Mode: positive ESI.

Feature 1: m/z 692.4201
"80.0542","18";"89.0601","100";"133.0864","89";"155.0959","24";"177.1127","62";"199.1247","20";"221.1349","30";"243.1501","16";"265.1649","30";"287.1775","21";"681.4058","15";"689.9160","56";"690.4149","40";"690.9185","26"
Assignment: Best ion formula, uncertain: C34H62NO13+. This scan alone may not settle the call. Retention 3.9 min.
Peak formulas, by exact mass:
89.0601 C4H9O2+
265.1649 C12H25O6+
287.1775 C22H23+

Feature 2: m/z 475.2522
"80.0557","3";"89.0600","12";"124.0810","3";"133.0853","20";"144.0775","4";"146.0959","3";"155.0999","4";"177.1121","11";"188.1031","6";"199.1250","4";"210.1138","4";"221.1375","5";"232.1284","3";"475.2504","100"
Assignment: Best ion formula, uncertain: C21H40NaO10+. This ion alone may not settle the call. Retention 3.9 min.
Peak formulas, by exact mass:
89.0600 C4H9O2+
221.1375 C10H21O5+
475.2504 precursor

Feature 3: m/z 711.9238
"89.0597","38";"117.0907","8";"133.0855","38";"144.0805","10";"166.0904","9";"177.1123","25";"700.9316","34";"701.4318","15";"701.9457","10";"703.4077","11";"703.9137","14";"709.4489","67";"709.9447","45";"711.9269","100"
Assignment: Low-mass fragments fit 144.0805 C10H10N+, 89.0597 C4H9O2+. Retention 3.9 min.

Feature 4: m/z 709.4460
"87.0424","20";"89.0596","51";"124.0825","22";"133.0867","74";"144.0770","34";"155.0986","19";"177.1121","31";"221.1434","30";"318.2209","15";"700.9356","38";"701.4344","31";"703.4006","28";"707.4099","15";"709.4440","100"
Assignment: Best ion formula, uncertain: C34H65N2O13+. This ion alone may not settle the call. Retention 3.9 min.

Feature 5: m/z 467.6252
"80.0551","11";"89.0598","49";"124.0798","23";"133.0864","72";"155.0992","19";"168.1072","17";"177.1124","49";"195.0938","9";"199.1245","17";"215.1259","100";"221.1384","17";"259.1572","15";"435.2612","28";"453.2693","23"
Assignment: Low-mass fragments fit 89.0598 C4H9O2+. Retention 3.9 min.

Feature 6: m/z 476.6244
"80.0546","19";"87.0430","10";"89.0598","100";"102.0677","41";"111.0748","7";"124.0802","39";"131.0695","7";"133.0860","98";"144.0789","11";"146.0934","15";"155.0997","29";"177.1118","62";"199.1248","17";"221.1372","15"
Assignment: Low-mass fragments fit 89.0598 C4H9O2+, 87.0430 C4H7O2+. Retention 3.9 min.

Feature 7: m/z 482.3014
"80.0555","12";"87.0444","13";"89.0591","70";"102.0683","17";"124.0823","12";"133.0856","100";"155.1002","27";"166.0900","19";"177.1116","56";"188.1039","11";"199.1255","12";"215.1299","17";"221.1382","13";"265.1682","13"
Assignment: Low-mass fragments fit 89.0591 C4H9O2+, 87.0444 C4H7O2+. Retention 3.9 min.

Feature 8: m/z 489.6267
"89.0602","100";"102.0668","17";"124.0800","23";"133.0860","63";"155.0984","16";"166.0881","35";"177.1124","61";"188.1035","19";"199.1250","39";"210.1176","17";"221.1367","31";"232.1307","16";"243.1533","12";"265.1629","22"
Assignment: Low-mass fragments fit 89.0602 C4H9O2+. Retention 3.9 min.

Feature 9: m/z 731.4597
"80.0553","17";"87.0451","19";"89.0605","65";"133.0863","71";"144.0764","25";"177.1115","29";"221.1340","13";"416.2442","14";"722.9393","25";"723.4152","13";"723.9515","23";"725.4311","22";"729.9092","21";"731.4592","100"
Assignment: Low-mass fragments fit 89.0605 C4H9O2+. Retention 3.9 min.

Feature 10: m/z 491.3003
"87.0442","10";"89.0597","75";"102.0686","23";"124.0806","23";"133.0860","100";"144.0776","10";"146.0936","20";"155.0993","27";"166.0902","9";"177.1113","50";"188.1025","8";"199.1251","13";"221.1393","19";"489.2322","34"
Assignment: Best ion formula, uncertain: C28H43O7+. This scan alone may not settle the call. Retention 3.9 min.
Peak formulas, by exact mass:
87.0442 C4H7O2+

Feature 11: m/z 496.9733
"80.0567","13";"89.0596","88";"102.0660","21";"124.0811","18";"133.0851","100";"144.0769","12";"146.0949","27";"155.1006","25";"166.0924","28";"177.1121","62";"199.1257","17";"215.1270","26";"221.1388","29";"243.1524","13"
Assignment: Low-mass fragments fit 89.0596 C4H9O2+. Retention 3.9 min.

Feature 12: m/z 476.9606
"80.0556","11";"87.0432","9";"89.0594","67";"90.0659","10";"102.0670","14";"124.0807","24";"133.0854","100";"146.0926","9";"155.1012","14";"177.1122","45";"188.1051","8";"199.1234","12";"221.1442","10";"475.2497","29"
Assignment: Low-mass fragments fit 89.0594 C4H9O2+, 87.0432 C4H7O2+. Retention 3.9 min.

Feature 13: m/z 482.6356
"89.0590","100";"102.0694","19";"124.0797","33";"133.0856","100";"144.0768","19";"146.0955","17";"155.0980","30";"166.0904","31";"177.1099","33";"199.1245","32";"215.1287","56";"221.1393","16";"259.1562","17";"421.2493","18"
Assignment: Low-mass fragments fit 146.0955 C10H12N+, 89.0590 C4H9O2+. Retention 3.9 min.

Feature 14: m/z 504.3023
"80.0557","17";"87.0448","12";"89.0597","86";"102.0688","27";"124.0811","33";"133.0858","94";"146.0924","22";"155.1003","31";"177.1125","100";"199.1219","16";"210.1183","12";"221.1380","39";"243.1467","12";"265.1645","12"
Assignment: Best ion formula, uncertain: C21H46NO12+. This scan alone may not settle the call. Retention 3.9 min.
Peak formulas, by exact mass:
87.0448 C4H7O2+
89.0597 C4H9O2+
221.1380 C10H21O5+
265.1645 C12H25O6+

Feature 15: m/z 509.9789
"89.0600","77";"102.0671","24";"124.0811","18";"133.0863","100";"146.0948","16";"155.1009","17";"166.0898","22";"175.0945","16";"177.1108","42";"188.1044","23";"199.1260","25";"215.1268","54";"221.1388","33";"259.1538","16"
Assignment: Low-mass fragments fit 89.0600 C4H9O2+. Retention 3.9 min.

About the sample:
Organism: Homo sapiens
MS platform: maXis
Study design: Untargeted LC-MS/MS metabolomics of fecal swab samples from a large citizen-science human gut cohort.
Material: feces
Extract: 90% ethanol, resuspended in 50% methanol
Clinical group: healthy
Study: AmericanGut3K dataset
Keywords: Fecal
MassIVE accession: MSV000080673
